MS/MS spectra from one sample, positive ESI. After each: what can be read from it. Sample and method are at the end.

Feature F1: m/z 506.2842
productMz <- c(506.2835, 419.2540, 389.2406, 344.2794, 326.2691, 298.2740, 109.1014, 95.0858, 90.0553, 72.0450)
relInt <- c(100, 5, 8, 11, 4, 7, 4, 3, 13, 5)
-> Low-mass fragments fit 109.1014 C8H13+, 95.0858 C7H11+, 90.0553 C3H8NO2+, 72.0450 C3H6NO+. Formula: undetermined. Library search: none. RT = 5.6 min

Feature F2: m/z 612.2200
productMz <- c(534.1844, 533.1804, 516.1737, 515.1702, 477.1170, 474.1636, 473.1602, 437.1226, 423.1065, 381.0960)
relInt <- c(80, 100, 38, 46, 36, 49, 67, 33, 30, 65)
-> Formula: undetermined. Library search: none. RT = 5.4 min

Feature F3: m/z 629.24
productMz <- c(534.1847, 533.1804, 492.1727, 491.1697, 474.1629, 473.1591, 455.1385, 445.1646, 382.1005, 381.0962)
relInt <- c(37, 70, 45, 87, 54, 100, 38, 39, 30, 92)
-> Ion formula probably C32H38NO12+. The selected precursor is its M+1 isotope peak. Confidence 0.80. RT = 5.3 min

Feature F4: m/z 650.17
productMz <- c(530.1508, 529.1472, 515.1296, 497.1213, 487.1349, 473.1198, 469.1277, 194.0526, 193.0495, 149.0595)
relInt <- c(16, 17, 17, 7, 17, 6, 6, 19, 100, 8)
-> Formula: undetermined. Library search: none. RT = 5.3 min

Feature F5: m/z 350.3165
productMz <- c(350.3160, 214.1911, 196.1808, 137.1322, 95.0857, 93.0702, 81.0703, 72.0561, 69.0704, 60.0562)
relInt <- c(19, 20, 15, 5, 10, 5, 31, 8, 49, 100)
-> Low-mass fragments fit 95.0857 C7H11+, 93.0702 C7H9+, 81.0703 C6H9+, 69.0704 C5H9+. Formula: undetermined. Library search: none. RT = 4.7 min

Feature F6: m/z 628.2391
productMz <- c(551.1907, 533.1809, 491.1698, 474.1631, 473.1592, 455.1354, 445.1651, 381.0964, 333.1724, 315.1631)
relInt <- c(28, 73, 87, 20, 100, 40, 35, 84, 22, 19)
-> Formula: undetermined. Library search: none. RT = 5.3 min

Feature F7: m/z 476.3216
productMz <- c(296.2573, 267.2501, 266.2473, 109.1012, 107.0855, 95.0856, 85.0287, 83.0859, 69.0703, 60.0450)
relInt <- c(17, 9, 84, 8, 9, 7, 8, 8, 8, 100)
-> Low-mass fragments fit 109.1012 C8H13+, 107.0855 C8H11+, 95.0856 C7H11+, 85.0287 C4H5O2+, 83.0859 C6H11+, 69.0703 C5H9+, 60.0450 C2H6NO+. Formula: undetermined. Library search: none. RT = 5.5 min

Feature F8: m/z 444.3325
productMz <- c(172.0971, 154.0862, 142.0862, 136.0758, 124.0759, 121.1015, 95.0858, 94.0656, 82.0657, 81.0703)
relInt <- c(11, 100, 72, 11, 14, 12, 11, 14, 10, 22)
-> Low-mass fragments fit 172.0971 C8H14NO3+, 136.0758 C8H10NO+, 124.0759 C7H10NO+, 95.0858 C7H11+, 94.0656 C6H8N+, 82.0657 C5H8N+, 81.0703 C6H9+. Formula: undetermined. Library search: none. RT = 5.5 min

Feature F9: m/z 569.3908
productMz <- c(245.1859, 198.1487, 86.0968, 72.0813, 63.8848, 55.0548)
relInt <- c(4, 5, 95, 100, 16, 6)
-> Low-mass fragments fit 86.0968 C5H12N+, 72.0813 C4H10N+, 55.0548 C4H7+. Possible markers: 86.0968 (leucine or isoleucine immonium). Formula: undetermined. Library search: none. RT = 5.3 min

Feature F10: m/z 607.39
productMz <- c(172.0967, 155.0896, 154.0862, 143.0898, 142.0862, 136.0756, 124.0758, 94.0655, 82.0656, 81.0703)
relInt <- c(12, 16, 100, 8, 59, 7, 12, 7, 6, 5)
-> Low-mass fragments fit 124.0758 C7H10NO+, 94.0655 C6H8N+, 82.0656 C5H8N+, 81.0703 C6H9+. Formula: undetermined. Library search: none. RT = 5.4 min

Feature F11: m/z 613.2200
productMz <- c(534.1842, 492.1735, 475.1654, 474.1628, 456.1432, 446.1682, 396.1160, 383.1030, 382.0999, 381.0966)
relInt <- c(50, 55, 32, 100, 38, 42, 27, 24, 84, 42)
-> Ion formula probably C32H35O12+. The selected precursor is its M+2 isotope peak. RT = 5.3 min

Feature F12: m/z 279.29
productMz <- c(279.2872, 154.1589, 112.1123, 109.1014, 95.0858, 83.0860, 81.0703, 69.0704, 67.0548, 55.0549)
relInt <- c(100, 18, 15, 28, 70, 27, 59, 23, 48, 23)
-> Low-mass fragments fit 69.0704 C5H9+, 67.0548 C5H7+, 55.0549 C4H7+. Formula: undetermined. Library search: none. RT = 4.8 min

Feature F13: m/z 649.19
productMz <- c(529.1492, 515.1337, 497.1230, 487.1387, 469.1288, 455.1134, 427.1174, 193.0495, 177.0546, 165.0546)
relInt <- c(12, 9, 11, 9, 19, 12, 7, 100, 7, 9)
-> Formula: undetermined. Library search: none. RT = 5.5 min

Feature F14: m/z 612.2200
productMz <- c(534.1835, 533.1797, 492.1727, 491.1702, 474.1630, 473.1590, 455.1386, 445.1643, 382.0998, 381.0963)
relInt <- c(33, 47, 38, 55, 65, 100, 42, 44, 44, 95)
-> Formula: undetermined. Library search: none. RT = 4.9 min

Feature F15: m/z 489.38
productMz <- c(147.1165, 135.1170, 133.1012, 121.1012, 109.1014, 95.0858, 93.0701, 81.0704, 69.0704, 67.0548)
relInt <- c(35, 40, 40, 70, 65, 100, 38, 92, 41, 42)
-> Low-mass fragments fit 109.1014 C8H13+, 95.0858 C7H11+, 93.0701 C7H9+, 81.0704 C6H9+, 69.0704 C5H9+, 67.0548 C5H7+. Formula: undetermined. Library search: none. RT = 5.1 min

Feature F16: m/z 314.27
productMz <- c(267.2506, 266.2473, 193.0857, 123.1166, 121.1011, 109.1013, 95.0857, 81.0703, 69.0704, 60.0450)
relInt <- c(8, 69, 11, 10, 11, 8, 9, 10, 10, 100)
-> Low-mass fragments fit 109.1013 C8H13+, 95.0857 C7H11+, 81.0703 C6H9+, 69.0704 C5H9+, 60.0450 C2H6NO+. Formula: undetermined. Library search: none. RT = 5.5 min

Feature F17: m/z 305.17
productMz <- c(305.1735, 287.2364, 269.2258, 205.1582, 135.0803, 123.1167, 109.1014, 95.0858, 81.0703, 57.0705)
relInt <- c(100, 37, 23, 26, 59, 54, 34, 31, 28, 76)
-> Low-mass fragments fit 109.1014 C8H13+, 95.0858 C7H11+, 81.0703 C6H9+, 57.0705 C4H9+. Formula: undetermined. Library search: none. RT = 5.6 min

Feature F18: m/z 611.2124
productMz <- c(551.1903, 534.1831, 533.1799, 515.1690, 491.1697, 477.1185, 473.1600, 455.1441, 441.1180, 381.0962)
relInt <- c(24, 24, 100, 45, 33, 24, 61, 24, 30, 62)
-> Formula: undetermined. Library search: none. RT = 5.0 min

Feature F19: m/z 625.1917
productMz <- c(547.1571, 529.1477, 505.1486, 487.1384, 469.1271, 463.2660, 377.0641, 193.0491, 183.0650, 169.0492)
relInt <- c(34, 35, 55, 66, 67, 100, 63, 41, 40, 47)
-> Formula: undetermined. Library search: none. RT = 5.5 min

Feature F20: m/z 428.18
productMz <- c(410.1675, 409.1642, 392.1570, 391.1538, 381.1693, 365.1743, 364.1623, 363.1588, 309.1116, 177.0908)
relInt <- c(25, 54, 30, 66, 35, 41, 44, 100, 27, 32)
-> Ion formula probably C24H27O7+. The selected precursor is its M+1 isotope peak. Confidence 0.68. RT = 5.2 min

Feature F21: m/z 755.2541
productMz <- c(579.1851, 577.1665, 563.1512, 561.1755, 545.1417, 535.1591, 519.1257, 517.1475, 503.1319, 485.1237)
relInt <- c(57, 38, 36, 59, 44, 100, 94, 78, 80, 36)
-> Formula: undetermined. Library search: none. RT = 5.7 min

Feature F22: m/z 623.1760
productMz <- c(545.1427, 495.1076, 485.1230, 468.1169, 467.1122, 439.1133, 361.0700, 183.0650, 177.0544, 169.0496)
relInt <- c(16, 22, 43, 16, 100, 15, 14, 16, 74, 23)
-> Formula: undetermined. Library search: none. RT = 4.8 min

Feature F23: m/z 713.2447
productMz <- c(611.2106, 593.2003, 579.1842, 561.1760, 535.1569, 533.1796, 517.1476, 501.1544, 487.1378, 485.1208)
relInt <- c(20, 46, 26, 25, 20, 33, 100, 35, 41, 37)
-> Formula: undetermined. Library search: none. RT = 5.1 min

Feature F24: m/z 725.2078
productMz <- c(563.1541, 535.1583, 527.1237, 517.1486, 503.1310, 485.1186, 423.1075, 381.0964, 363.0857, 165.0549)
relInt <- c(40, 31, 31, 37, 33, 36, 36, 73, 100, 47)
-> Formula: undetermined. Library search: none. RT = 5.2 min

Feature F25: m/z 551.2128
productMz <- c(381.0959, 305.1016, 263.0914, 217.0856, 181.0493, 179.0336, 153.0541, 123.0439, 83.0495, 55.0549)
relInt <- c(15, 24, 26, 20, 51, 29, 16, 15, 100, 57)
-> Low-mass fragments fit 83.0495 C5H7O+, 55.0549 C4H7+. Formula: undetermined. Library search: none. RT = 4.9 min

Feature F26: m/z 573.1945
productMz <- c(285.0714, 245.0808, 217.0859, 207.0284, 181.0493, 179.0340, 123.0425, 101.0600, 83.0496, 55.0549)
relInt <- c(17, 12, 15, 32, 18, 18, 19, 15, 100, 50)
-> Low-mass fragments fit 101.0600 C5H9O2+, 83.0496 C5H7O+, 55.0549 C4H7+. Formula: undetermined. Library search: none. RT = 5.0 min

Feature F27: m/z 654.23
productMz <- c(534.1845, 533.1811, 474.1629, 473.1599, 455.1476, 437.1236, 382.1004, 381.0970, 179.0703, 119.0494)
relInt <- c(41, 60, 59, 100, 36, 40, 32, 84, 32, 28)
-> Formula: undetermined. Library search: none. RT = 5.9 min

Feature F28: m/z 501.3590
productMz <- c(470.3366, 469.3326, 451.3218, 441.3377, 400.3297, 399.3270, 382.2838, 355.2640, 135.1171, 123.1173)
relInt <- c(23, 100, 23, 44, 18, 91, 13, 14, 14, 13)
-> Formula: undetermined. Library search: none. RT = 5.6 min

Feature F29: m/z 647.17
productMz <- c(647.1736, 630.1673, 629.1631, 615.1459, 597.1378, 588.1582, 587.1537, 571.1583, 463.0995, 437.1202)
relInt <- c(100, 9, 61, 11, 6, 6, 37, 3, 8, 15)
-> Formula: undetermined. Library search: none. RT = 5.4 min

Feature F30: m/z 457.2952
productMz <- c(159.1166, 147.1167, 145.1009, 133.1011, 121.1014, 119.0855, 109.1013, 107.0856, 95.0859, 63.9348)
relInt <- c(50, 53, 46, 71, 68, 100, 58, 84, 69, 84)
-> Low-mass fragments fit 159.1166 C12H15+, 145.1009 C11H13+, 119.0855 C9H11+, 109.1013 C8H13+, 107.0856 C8H11+, 95.0859 C7H11+. Formula: undetermined. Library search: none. RT = 4.7 min

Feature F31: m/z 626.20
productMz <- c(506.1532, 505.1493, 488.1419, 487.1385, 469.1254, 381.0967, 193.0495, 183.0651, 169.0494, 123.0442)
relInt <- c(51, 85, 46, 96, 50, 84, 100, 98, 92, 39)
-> Low-mass fragments fit 123.0442 C7H7O2+. Formula: undetermined. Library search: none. RT = 5.4 min

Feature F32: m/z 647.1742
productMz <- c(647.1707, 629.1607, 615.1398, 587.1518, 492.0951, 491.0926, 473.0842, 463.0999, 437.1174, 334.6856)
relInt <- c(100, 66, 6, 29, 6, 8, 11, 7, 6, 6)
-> Formula: undetermined. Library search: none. RT = 4.8 min

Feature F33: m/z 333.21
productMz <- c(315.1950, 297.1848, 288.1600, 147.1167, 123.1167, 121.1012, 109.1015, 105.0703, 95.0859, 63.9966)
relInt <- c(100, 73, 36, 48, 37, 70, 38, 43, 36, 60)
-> Low-mass fragments fit 109.1015 C8H13+, 105.0703 C8H9+, 95.0859 C7H11+. Formula: undetermined. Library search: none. RT = 5.1 min

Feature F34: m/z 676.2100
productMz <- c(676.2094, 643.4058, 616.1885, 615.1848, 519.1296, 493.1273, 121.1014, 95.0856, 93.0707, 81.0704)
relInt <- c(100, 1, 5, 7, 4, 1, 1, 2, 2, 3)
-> Low-mass fragments fit 95.0856 C7H11+, 93.0707 C7H9+, 81.0704 C6H9+. Formula: undetermined. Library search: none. RT = 5.9 min

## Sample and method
Sample origin: Euphorbiaceae
Mass spectrometer: Q-Exactive Plus
Preparation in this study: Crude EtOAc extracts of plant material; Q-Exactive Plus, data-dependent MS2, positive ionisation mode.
Extract: ethyl acetate
Material: plant crude extract
Setting: New Caledonia
Method: Q-Exactive Plus, ddMS2, positive mode
Study: New Caledonian Euphorbiaceae part1
Repository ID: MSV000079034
